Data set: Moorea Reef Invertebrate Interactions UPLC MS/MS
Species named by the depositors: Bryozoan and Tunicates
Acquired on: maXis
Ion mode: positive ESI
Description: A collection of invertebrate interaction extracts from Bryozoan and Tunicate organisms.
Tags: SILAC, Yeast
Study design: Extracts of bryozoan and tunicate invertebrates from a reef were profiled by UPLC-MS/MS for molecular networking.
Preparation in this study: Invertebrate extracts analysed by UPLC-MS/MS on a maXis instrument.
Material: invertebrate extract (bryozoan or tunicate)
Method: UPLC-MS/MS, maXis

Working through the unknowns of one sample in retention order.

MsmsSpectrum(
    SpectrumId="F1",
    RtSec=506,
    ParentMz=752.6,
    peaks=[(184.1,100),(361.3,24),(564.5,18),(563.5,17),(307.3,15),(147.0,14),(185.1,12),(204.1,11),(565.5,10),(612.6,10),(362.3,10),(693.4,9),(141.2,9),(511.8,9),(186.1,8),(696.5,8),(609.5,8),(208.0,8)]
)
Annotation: Best ion formula, uncertain: C43H79NO7P+.

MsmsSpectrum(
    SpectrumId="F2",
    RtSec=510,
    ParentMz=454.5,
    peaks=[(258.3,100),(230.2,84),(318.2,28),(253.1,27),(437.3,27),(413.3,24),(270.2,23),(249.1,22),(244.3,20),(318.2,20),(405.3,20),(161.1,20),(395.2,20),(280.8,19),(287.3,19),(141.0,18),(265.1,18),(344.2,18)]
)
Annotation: Best ion formula, uncertain: C30H64NO+.

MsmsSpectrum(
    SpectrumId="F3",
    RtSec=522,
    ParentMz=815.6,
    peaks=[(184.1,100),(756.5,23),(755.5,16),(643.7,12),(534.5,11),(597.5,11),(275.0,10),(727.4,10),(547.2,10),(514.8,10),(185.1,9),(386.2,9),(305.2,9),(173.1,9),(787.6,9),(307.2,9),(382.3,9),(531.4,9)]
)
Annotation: Best ion formula, uncertain: C45H88N2O8P+.

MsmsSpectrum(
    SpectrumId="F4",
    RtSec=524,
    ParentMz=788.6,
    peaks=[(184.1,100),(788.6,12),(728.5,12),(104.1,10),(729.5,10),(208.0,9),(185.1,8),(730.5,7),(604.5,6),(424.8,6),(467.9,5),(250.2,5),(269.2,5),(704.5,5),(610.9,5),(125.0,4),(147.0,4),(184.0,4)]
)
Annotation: Best ion formula, uncertain: C44H80NNaO7P+. Another ion of the same compound would help confirm this. (p = 0.86)

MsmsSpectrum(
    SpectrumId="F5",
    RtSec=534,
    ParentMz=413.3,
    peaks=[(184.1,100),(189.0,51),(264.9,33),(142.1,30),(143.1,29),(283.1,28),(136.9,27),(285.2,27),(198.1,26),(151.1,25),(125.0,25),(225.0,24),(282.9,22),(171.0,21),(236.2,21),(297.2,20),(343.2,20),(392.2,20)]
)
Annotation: Ion formula C24H38NaO4+; adduct and structure open. This scan alone may not settle the call.

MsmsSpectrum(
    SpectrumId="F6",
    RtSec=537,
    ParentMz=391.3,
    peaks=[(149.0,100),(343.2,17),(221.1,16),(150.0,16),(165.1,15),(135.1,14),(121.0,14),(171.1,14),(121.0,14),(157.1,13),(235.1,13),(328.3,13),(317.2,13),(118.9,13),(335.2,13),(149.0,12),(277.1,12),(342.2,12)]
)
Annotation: Best ion formula, uncertain: C24H39O4+.

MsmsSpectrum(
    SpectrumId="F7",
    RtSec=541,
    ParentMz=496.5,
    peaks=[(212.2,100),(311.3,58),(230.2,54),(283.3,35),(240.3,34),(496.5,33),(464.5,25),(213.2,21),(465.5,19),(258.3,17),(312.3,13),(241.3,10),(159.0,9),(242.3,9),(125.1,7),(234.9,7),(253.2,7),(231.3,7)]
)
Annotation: C32H66NO2+; most likely C32H65NO2 as [M+H]+. No structure assigned. Class: Fatty Acyls. (p = 0.82)

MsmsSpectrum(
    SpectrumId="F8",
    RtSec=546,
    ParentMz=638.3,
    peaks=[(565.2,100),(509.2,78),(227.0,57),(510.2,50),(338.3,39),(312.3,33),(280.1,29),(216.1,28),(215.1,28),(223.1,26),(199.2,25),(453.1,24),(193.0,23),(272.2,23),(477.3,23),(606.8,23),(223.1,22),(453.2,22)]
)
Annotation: Best ion formula, uncertain: C33H54NO7P2+. Another ion of the same compound would help confirm this. (p = 0.64)

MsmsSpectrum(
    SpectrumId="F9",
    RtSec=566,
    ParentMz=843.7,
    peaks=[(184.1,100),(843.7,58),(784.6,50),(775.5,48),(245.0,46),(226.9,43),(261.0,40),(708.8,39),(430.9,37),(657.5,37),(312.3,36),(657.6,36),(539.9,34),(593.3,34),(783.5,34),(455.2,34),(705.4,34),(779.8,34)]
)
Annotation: Best ion formula, uncertain: C45H93N2NaO8P+. Another ion of the same compound would help confirm this.

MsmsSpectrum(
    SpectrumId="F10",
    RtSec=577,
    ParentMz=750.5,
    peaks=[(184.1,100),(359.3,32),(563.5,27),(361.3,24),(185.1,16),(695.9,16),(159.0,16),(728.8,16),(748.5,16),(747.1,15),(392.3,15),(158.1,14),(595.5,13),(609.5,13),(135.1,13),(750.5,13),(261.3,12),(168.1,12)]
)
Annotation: Best ion formula, uncertain: C43H77NO7P+. (p = 0.64)

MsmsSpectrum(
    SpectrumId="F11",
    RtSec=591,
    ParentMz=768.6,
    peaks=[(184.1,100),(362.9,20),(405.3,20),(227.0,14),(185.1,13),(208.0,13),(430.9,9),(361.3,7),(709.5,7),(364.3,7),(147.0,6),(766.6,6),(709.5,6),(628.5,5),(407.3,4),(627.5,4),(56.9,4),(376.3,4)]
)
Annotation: Best ion formula, uncertain: C43H79NO8P+.

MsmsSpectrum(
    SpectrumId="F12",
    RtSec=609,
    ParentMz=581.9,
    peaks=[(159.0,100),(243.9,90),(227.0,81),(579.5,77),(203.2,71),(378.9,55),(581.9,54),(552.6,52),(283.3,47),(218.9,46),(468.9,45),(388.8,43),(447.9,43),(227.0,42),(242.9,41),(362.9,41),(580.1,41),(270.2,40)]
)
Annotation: Likely inorganic or metal-containing ion. (p = 0.65)

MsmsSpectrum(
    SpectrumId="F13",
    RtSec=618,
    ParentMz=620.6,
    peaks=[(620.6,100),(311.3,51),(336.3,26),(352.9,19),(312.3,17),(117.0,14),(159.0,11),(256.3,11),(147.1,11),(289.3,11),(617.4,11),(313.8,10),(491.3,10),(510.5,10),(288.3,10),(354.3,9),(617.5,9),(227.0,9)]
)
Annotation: Best ion formula, uncertain: C40H78NO3+.

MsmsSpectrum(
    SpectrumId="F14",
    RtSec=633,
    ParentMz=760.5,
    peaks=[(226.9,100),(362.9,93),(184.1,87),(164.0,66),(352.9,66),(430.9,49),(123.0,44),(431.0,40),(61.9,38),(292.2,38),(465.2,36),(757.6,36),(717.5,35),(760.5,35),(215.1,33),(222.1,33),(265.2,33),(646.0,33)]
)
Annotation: Best ion formula, uncertain: C44H75NO7P+.

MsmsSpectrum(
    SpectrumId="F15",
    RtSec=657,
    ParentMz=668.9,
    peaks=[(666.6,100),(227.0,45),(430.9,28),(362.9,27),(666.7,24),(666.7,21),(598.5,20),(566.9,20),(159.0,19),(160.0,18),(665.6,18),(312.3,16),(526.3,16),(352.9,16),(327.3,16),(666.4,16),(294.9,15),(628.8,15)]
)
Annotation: Likely inorganic or metal-containing ion. (p = 0.65)

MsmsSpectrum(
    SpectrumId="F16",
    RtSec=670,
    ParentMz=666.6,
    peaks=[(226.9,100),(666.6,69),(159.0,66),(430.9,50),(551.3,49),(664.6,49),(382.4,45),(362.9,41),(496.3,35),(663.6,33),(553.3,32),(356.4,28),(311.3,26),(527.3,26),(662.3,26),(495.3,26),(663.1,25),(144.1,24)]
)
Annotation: Best ion formula, uncertain: C42H84NO4+.

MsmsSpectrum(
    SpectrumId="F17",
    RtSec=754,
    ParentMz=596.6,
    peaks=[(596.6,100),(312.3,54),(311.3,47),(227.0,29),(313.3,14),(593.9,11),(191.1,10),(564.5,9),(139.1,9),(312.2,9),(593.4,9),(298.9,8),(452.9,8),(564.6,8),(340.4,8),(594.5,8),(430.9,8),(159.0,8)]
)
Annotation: Best ion formula, uncertain: C38H78NO3+.

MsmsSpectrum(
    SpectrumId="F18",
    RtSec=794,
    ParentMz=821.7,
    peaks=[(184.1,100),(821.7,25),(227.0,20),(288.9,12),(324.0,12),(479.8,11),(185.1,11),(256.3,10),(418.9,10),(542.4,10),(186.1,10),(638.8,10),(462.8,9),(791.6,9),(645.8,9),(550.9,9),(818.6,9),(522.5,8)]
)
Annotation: Best ion formula, uncertain: C45H94N2O8P+.

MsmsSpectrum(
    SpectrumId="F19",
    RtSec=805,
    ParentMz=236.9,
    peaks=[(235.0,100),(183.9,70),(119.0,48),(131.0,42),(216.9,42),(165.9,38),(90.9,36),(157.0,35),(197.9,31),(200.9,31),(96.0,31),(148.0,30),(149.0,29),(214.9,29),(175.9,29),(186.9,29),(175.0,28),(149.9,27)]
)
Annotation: Likely inorganic or metal-containing ion. (p = 0.65)

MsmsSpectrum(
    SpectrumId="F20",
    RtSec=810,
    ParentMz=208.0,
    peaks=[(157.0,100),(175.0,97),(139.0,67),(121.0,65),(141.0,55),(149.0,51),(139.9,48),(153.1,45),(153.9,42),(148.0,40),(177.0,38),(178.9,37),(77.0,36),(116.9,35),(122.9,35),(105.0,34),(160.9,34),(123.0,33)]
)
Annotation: Likely inorganic or metal-containing ion. (p = 0.65)

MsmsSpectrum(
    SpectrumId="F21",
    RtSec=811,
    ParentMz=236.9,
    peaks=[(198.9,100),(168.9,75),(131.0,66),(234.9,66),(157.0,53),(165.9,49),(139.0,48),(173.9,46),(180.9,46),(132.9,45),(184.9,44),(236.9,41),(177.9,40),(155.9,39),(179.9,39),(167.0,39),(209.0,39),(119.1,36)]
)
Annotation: Likely inorganic or metal-containing ion. (p = 0.65)

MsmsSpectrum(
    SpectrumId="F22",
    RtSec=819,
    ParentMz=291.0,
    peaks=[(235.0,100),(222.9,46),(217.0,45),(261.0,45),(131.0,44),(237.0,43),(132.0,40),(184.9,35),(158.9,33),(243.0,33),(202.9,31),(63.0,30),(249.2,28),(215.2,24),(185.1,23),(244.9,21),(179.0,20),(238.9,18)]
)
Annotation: Likely inorganic or metal-containing ion. (p = 0.65)

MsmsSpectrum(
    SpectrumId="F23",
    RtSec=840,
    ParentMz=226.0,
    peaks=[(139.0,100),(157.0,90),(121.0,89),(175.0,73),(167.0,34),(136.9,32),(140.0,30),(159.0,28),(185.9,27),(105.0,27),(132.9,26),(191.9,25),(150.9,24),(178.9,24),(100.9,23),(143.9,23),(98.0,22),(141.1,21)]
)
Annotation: Likely inorganic or metal-containing ion. (p = 0.65)
